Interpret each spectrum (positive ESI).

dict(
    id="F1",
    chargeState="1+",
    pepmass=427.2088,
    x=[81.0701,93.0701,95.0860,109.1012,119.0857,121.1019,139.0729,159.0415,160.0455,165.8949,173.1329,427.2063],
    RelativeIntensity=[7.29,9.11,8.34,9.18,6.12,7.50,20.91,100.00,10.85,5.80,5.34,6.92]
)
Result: By mass alone: 173.1329 C13H17+, 119.0857 C9H11+, 109.1012 C8H13+, 95.0860 C7H11+, 93.0701 C7H9+, 81.0701 C6H9+. RT = 4.7 min

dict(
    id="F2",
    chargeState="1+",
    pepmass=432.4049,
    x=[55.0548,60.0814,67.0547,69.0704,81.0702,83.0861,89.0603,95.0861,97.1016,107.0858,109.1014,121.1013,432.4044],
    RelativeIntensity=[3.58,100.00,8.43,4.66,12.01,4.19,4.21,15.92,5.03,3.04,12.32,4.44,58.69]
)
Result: By mass alone: 109.1014 C8H13+, 97.1016 C7H13+, 95.0861 C7H11+, 81.0702 C6H9+, 67.0547 C5H7+, 60.0814 C3H10N+. RT = 4.8 min

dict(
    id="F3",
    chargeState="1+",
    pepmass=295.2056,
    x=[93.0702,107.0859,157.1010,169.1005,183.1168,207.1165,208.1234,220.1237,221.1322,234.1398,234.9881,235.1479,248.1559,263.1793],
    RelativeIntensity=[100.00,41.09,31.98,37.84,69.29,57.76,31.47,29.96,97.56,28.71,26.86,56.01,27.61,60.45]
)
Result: By mass alone: 157.1010 C12H13+, 107.0859 C8H11+, 93.0702 C7H9+. RT = 4.8 min

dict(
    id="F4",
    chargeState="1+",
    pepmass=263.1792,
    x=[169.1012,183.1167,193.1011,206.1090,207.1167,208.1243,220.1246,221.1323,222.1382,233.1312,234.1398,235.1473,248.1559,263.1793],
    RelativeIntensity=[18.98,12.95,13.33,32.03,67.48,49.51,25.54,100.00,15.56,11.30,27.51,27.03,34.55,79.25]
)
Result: By mass alone: 169.1012 C13H13+. RT = 4.8 min

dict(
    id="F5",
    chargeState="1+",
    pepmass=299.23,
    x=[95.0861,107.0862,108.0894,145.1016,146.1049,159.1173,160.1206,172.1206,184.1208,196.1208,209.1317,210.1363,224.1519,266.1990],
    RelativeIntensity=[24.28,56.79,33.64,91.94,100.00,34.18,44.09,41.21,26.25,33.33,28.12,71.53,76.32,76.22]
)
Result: By mass alone: 95.0861 C7H11+. RT = 4.9 min

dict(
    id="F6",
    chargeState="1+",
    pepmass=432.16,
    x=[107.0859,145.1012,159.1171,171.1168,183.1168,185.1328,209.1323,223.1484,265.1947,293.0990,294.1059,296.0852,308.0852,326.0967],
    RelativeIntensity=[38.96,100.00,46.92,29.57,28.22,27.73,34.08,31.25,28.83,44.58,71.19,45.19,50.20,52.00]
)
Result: By mass alone: 171.1168 C13H15+, 159.1171 C12H15+, 145.1012 C11H13+, 107.0859 C8H11+. RT = 4.9 min

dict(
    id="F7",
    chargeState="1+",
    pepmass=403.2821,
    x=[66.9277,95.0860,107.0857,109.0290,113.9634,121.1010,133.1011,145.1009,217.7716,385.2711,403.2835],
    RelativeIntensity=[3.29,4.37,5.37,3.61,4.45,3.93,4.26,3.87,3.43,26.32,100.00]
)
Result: By mass alone: 145.1009 C11H13+, 109.0290 C6H5O2+, 107.0857 C8H11+, 95.0860 C7H11+. RT = 5.0 min

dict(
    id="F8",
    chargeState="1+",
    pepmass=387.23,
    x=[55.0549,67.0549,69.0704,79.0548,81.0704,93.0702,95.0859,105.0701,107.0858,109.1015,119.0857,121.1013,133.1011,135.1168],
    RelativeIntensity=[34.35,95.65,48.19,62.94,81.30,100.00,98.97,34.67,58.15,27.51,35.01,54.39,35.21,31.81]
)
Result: By mass alone: 135.1168 C10H15+, 119.0857 C9H11+, 109.1015 C8H13+, 107.0858 C8H11+, 105.0701 C8H9+, 95.0859 C7H11+, 93.0702 C7H9+, 81.0704 C6H9+, 79.0548 C6H7+, 69.0704 C5H9+, 67.0549 C5H7+, 55.0549 C4H7+. RT = 5.3 min

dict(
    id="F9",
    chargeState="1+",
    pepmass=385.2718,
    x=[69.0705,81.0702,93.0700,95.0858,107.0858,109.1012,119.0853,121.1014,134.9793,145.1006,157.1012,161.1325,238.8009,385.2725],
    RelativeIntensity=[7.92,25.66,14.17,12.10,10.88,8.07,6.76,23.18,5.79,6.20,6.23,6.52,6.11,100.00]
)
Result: By mass alone: 161.1325 C12H17+, 157.1012 C12H13+, 119.0853 C9H11+, 109.1012 C8H13+, 107.0858 C8H11+, 95.0858 C7H11+, 93.0700 C7H9+, 81.0702 C6H9+, 69.0705 C5H9+. RT = 5.4 min

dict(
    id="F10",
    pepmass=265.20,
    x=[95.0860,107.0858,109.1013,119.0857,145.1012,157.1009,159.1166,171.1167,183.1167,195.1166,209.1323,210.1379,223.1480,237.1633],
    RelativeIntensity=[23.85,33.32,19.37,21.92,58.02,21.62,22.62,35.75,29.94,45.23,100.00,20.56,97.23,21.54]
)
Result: By mass alone: 119.0857 C9H11+, 109.1013 C8H13+, 107.0858 C8H11+, 95.0860 C7H11+. RT = 6.5 min

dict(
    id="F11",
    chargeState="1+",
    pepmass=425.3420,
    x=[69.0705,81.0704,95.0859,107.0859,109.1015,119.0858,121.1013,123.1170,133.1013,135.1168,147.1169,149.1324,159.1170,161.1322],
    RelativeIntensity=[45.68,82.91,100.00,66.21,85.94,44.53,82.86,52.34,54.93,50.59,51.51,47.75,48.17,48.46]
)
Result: By mass alone: 159.1170 C12H15+, 149.1324 C11H17+, 147.1169 C11H15+, 135.1168 C10H15+, 123.1170 C9H15+, 119.0858 C9H11+, 109.1015 C8H13+, 107.0859 C8H11+, 95.0859 C7H11+, 81.0704 C6H9+, 69.0705 C5H9+. RT = 6.5 min

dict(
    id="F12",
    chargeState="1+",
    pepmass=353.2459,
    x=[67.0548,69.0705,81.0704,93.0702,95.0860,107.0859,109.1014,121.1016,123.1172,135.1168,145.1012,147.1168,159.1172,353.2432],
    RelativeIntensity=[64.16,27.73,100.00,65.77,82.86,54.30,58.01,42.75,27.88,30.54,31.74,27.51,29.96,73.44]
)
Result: By mass alone: 159.1172 C12H15+, 147.1168 C11H15+, 145.1012 C11H13+, 135.1168 C10H15+, 123.1172 C9H15+, 109.1014 C8H13+, 107.0859 C8H11+, 95.0860 C7H11+, 93.0702 C7H9+, 81.0704 C6H9+, 69.0705 C5H9+, 67.0548 C5H7+. RT = 6.5 min

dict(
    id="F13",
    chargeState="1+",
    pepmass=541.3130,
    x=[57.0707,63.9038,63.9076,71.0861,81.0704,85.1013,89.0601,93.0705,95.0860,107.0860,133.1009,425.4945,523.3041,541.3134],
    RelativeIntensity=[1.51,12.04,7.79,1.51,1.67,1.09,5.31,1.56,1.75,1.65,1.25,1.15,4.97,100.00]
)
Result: By mass alone: 107.0860 C8H11+, 95.0860 C7H11+, 93.0705 C7H9+, 89.0601 C4H9O2+, 85.1013 C6H13+, 81.0704 C6H9+, 71.0861 C5H11+. RT = 6.8 min

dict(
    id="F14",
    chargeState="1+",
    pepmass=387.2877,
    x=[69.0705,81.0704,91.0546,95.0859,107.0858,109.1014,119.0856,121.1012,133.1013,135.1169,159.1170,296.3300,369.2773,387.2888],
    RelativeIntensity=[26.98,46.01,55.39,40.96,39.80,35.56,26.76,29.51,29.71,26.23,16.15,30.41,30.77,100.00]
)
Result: By mass alone: 159.1170 C12H15+, 135.1169 C10H15+, 119.0856 C9H11+, 109.1014 C8H13+, 107.0858 C8H11+, 95.0859 C7H11+, 91.0546 C7H7+, 81.0704 C6H9+, 69.0705 C5H9+. RT = 6.8 min

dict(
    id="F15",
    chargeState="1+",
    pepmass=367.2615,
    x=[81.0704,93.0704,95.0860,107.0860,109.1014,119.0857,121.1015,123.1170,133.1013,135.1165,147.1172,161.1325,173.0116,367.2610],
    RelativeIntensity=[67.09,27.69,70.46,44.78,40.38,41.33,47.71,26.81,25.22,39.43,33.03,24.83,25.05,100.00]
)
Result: By mass alone: 161.1325 C12H17+, 147.1172 C11H15+, 135.1165 C10H15+, 123.1170 C9H15+, 119.0857 C9H11+, 109.1014 C8H13+, 107.0860 C8H11+, 95.0860 C7H11+, 93.0704 C7H9+, 81.0704 C6H9+. RT = 7.2 min

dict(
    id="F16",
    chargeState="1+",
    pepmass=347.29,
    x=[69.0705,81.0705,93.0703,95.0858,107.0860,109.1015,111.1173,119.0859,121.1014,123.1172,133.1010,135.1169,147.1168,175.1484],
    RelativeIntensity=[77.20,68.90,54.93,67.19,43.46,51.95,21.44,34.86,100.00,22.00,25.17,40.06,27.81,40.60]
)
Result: By mass alone: 147.1168 C11H15+, 135.1169 C10H15+, 123.1172 C9H15+, 119.0859 C9H11+, 111.1173 C8H15+, 109.1015 C8H13+, 107.0860 C8H11+, 95.0858 C7H11+, 93.0703 C7H9+, 81.0705 C6H9+, 69.0705 C5H9+. RT = 7.2 min

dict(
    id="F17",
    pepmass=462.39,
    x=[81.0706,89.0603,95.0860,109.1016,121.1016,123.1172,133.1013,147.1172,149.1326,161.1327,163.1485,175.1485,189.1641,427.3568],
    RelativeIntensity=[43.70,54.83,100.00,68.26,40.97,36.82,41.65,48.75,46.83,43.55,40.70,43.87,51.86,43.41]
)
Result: By mass alone: 163.1485 C12H19+, 161.1327 C12H17+, 149.1326 C11H17+, 147.1172 C11H15+, 123.1172 C9H15+, 109.1016 C8H13+, 95.0860 C7H11+, 89.0603 C4H9O2+, 81.0706 C6H9+. RT = 8.1 min

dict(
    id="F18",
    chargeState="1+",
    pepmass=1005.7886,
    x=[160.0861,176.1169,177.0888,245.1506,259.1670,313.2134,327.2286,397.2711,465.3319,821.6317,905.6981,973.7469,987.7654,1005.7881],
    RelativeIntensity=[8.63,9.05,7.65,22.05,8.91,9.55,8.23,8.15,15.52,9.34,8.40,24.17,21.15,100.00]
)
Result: Not annotated. RT = 10.3 min

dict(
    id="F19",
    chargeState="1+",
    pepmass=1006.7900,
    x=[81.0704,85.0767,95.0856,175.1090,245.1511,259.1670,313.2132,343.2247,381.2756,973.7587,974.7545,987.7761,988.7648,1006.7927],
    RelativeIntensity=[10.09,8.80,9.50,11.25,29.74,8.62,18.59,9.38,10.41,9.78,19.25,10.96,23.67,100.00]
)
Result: By mass alone: 95.0856 C7H11+, 85.0767 C4H9N2+, 81.0704 C6H9+. RT = 10.3 min

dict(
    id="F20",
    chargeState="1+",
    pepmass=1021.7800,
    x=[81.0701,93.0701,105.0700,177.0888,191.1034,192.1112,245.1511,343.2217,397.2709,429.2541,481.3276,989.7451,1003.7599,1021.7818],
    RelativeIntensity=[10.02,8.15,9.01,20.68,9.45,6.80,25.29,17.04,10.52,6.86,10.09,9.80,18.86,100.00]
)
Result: By mass alone: 105.0700 C8H9+, 93.0701 C7H9+, 81.0701 C6H9+. RT = 10.3 min

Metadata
Source: Euphorbiaceae
MS platform: Q-Exactive Plus
Preparation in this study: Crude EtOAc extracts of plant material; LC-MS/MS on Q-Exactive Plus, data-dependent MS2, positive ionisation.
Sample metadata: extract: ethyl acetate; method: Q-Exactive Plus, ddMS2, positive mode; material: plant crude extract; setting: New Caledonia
Data set: New Caledonian Euphorbiaceae part2
Repository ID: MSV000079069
